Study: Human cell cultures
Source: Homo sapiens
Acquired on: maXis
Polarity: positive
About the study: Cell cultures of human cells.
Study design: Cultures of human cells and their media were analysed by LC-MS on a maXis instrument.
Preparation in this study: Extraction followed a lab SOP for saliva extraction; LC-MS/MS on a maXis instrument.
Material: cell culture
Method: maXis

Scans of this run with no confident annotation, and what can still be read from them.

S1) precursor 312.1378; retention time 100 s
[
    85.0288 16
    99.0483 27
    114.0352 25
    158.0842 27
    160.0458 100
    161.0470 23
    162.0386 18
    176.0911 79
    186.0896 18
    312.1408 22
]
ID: Not annotated.

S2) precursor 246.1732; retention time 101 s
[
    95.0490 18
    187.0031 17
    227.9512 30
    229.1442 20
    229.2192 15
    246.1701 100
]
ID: Tentative composition C12H24NO4+. This scan alone may not settle the call.

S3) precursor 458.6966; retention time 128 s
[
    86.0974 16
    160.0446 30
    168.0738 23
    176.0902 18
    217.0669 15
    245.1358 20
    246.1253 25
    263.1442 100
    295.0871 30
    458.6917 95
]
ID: Low-mass fragments fit 86.0974 C5H12N+. Often a marker: 86.0974 (leucine or isoleucine immonium); isomers are possible.

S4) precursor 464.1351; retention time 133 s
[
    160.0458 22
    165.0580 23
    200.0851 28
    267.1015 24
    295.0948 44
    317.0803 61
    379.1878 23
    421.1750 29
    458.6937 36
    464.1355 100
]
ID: Tentatively folic acid, Nc1nc(=O)c2nc(CNc3ccc(C(=O)NC(CCC(=O)O)C(=O)O)cc3)cnc2[nH]1 (C19H19N7O6, [M+Na]+). Confidence 0.56.
Candidates for C19H19N7O6 [M+Na]+, with the chance of each: folic acid, Nc1nc(=O)c2nc(CNc3ccc(C(=O)NC(CCC(=O)O)C(=O)O)cc3)cnc2[nH]1 56%; Nc1nc(N)c2nc(COc3ccc(C(=O)NC(CCC(=O)O)C(=O)O)cc3)cnc2n1 4%; none of these 40%

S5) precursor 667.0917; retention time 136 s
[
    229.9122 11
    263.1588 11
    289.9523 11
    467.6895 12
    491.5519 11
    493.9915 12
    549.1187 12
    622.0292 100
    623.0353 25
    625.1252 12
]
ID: Losses from the precursor: C2H7N to 622.0292.

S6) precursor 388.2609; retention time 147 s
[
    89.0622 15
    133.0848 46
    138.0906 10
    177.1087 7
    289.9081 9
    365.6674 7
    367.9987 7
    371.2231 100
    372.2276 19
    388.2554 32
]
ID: Composition C16H38NO9+; not identified further. This scan alone may not settle the call. Much of the strong signal is not assigned to this ion.

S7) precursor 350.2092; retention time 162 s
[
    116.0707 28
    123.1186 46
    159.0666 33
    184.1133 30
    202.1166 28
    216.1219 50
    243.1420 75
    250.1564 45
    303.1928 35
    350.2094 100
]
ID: Low-mass fragments fit 123.1186 C9H15+, 116.0707 C5H10NO2+.

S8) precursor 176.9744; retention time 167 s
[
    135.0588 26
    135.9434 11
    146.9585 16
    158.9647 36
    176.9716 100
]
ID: Reads as inorganic or metal-containing ion. This scan alone may not settle the call. Confidence 0.76.
